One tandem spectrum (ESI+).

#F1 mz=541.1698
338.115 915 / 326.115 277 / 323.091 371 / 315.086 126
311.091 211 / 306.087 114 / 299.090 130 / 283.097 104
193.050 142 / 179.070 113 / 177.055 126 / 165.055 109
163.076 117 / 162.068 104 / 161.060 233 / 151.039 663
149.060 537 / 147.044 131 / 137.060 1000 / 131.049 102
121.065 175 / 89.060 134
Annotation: Ranked ion formulas (unconfirmed): C28H29O11+ (100% of fragment height). Top candidate: [M+H]+ of C28H28O11. Assuming C28H29O11+: peaks explained: 323.091 C19H15O5+, 315.086 C17H15O6+, 311.091 C18H15O5+, 299.090 C17H15O5+, 283.097 C17H15O4+, 193.050 C10H9O4+, 179.070 C10H11O3+, 177.055 C10H9O3+, 165.055 C9H9O3+, 163.076 C10H11O2+, 161.060 C10H9O2+, 151.039 C8H7O3+, 149.060 C9H9O2+, 147.044 C9H7O2+, 137.060 C8H9O2+, 131.049 C9H7O+, 121.065 C8H9O+, 89.060 C4H9O2+. RT 159 s.

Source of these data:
Source given for the study: environmental samples
Instrument: Q Exactive
Preparation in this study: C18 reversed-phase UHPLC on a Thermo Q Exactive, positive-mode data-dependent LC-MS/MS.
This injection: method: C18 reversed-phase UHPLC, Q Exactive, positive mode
Project: EMP 500 Metabolomics
MassIVE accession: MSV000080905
